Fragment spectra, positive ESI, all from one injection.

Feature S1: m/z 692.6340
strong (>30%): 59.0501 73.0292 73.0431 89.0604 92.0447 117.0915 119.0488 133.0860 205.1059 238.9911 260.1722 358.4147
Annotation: Best ion formula, uncertain: C47H82NO2+. This scan alone may not settle the call. It comes off at 2.0 min. Collision energy 20.

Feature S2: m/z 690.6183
strong (>30%): 59.0500 [C3H7O+] 259.1689 [C17H23O2+]
medium (5-30%): 89.0600 149.8979 171.1387 [C10H19O2+] 221.1171 245.9878 348.1223 538.3410 543.2952 604.7291
Annotation: Likely formula C47H76O2 ([M+NH4]+, ion C47H80NO2+). Estimated probability 0.70. It comes off at 2.0 min. Collision energy 20.
Possible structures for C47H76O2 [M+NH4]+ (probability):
CCC=CCC=CCC=CCC=CCCCCCC(=O)OC1CCC2(C)C(=CCC3C2CCC2(C)C(C(C)CCC(C)C(C)C)CCC32)C1 36%
SE 29:1/18:4, CCC=CCC=CCC=CCC=CCCCCC(=O)OC1CCC2(C)C(=CCC3C2CCC2(C)C(C(C)CCC(CC)C(C)C)CCC32)C1 13%
other 51%

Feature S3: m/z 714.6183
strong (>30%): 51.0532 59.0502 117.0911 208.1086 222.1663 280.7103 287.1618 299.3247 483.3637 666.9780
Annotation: Best ion formula, uncertain: C47H81NNaO2+. This ion alone may not settle the call. Some main peaks are unassigned, so the spectrum may be mixed. It comes off at 2.0 min. Collision energy 20.

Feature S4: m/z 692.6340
strong (>30%): 59.0500 [C3H7O+] 68.0532 73.0293 [C3H5O2+] 89.0601 133.0862 170.0956 [C12H12N+] 175.1337 180.9320 227.1995 [C14H27O2+] 277.2159 [C18H29O2+] 316.6759
Annotation: Best ion formula, uncertain: C47H82NO2+. This scan alone may not settle the call. Estimated probability 0.74. It comes off at 2.1 min. Collision energy 20.

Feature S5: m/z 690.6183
strong (>30%): 59.0502 [C3H7O+] 117.0913 [C6H13O2+] 259.1700 [C17H23O2+] 543.2946
medium (5-30%): 87.0446 [C4H7O2+] 89.0602 126.1035 133.0853 171.1384 [C10H19O2+] 196.0235 199.1318 199.8289
Annotation: Best ion formula, uncertain: C47H80NO2+. Estimated probability 0.64. It comes off at 2.1 min. Collision energy 20.
Possible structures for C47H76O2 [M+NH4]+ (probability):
CCC=CCC=CCC=CCC=CCCCCCC(=O)OC1CCC2(C)C(=CCC3C2CCC2(C)C(C(C)CCC(C)C(C)C)CCC32)C1 30%
SE 29:1/18:4, CCC=CCC=CCC=CCC=CCCCCC(=O)OC1CCC2(C)C(=CCC3C2CCC2(C)C(C(C)CCC(CC)C(C)C)CCC32)C1 11%
other 59%

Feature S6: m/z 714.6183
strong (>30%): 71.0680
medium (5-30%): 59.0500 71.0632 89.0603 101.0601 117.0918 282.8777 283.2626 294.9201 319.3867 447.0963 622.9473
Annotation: Best ion formula, uncertain: C47H81NNaO2+. This ion alone may not settle the call. Some main peaks are unassigned, so the spectrum may be mixed. It comes off at 2.1 min. Collision energy 20.

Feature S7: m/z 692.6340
strong (>30%): 59.0501 [C3H7O+] 61.8862 63.9600 73.0291 [C3H5O2+] 76.9484 87.0447 [C4H7O2+] 89.0604 92.9566 92.9619 117.0915 [C6H13O2+] 133.0859 205.1064 206.0629 326.3533
Annotation: Best ion formula, uncertain: C47H82NO2+. Estimated probability 0.74. It comes off at 2.1 min. Collision energy 20.

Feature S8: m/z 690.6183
strong (>30%): 59.0501 [C3H7O+] 89.0604 115.0760 [C6H11O2+] 117.0916 [C6H13O2+] 171.1380 [C10H19O2+] 259.1680 [C17H23O2+] 302.9770 329.0639 376.3186 [C24H42NO2+] 452.7256 546.3397 642.4727
Annotation: Best ion formula, uncertain: C47H80NO2+. This scan alone may not settle the call. Estimated probability 0.73. It comes off at 2.1 min. Collision energy 20.

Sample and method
Sample origin: Homo sapiens
MS platform: Thermo Q Exactive Plus Orbitrap
Study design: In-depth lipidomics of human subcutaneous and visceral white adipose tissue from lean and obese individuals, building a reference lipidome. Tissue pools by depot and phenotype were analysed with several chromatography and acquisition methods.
Clinical group: lean
Material: adipose tissue
This injection: depot location: Subcutaneous
Project: AdipoAtlas: A Reference Lipidome for Human White Adipose Tissue
Accession: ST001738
